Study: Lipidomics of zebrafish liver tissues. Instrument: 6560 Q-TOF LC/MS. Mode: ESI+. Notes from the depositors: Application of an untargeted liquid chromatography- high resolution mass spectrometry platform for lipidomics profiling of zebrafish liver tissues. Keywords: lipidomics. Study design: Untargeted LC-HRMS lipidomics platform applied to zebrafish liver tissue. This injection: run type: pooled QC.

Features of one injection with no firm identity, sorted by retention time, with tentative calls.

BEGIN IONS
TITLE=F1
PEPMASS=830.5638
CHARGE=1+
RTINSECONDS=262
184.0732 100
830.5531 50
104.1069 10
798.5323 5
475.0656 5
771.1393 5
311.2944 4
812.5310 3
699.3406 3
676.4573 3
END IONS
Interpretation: C44H81NO11P+; most likely C44H80NO11P as [M+H]+. No structure assigned. A better scan would help confirm this.
Candidates, with the chance of each: 0.10 CCCCCC=CCC1C(O)CC(=O)C1CC1OC1CCCC(=O)OC(COC(=O)CCCCCCCCCCCCCCC)COP(=O)([O-])OCC[N+](C)(C)C as [M+H]+ | 0.04 CCCCCC=CCC1C(O)CC(=O)C1CC1OC1CCCC(=O)OC(COC(=O)CCCCCCCCCCCCCCC)COP(=O)(O)OCC[N+](C)(C)C as [M]+ | 0.03 p-isopge2-pc, CCCCCCCCCCCCCCCC(=O)OCC(COP(=O)(O)OCC[N+](C)(C)C)OC(=O)CCCC=CCC1C(=O)CC(O)C1C=CC(O)CCCCC as [M]+ | 0.83 not listed
Assigned peaks: 830.5531 precursor | 798.5323 C43H77NO10P+ (CH4O lost) | 184.0732 C5H15NO4P+ | 104.1069 C5H14NO+

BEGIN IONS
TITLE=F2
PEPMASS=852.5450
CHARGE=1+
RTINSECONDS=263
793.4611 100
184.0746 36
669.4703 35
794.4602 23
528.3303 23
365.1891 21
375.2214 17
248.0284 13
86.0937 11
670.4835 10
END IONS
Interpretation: Ion formula probably C44H80NNaO11P+.
Candidates for C44H80NO11P [M+Na]+, with the chance of each: 0.14 p-isopge2-pc, CCCCCCCCCCCCCCCC(=O)OCC(COP(=O)([O-])OCC[N+](C)(C)C)OC(=O)CCCC=CCC1C(=O)CC(O)C1C=CC(O)CCCCC | 0.05 CCCCCC=CCC1C(O)CC(=O)C1CC1OC1CCCC(=O)OC(COC(=O)CCCCCCCCCCCCCCC)COP(=O)([O-])OCC[N+](C)(C)C | 0.05 CCCCCCCCCCCCCCCC(=O)OCC(COP(=O)([O-])OCC[N+](C)(C)C)OC(=O)CCCC=CCC(C=O)C(C=CC(O)CCCCC)C(C)=O | 0.03 CCCCCCCCCCCCCCCC(=O)OCC(COP(=O)([O-])OCC[N+](C)(C)C)OC(=O)CCCC=CCC(C(C)=O)C(C=O)C=CC(O)CCCCC | 0.73 not listed
Assigned peaks: 794.4602 C40H70NNaO11P+ (C4H10 lost) | 793.4611 C41H71NaO11P+ (C3H9N lost) | 248.0284 C6H12NNaO6P+ | 184.0746 C12H10NO+

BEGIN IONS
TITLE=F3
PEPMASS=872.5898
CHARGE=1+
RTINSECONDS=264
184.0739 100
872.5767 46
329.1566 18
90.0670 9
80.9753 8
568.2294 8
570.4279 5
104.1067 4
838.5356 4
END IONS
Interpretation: Likely the lipid PC 42:9;O (C50H82NO9P, [M+H]+).
Assigned peaks: 872.5767 precursor | 184.0739 C5H15NO4P+ | 104.1067 C5H14NO+

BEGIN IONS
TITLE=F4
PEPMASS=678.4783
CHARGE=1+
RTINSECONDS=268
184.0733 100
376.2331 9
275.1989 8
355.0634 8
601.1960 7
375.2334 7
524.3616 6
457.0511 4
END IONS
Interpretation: Ion formula probably C35H69NO9P+. A better scan would help confirm this.
Assigned peaks: 275.1989 C18H27O2+ | 184.0733 C5H15NO4P+

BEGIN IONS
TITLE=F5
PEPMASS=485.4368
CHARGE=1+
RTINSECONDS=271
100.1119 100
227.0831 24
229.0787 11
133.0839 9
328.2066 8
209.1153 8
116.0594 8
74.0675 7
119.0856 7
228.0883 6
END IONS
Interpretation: Fragments with one fitting formula: 119.0856 C9H11+, 100.1119 C6H14N+. Formula: undetermined. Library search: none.

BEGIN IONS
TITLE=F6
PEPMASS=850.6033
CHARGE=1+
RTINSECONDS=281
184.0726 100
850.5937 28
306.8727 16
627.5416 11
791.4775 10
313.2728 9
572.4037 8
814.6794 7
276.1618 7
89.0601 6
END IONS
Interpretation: C48H85NO9P+; most likely C48H84NO9P as [M+H]+. No structure assigned.
Assigned peaks: 850.5937 precursor | 313.2728 C19H37O3+ | 184.0726 C5H15NO4P+

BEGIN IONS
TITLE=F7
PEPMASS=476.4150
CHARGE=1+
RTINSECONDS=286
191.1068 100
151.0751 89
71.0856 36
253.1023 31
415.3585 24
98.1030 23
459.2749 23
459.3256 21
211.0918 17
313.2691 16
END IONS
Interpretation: Ion formula probably C30H54NO3+. A better scan would help confirm this.
Assigned peaks: 415.3585 C28H47O2+ (C2H7NO lost) | 191.1068 C12H15O2+ | 151.0751 C9H11O2+ | 71.0856 C5H11+

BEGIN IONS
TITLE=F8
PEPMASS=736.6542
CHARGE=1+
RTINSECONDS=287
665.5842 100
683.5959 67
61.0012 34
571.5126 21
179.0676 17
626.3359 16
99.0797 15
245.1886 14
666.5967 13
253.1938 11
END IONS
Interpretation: Ion formula probably C45H86NO6+. A better scan would help confirm this.
Assigned peaks: 683.5959 C45H79O4+ (2 H2O + NH3 lost) | 666.5967 C45H78O3+• | 665.5842 C45H77O3+ (H9NO3 lost) | 253.1938 C19H25+ | 245.1886 C17H25O+ | 99.0797 C6H11O+
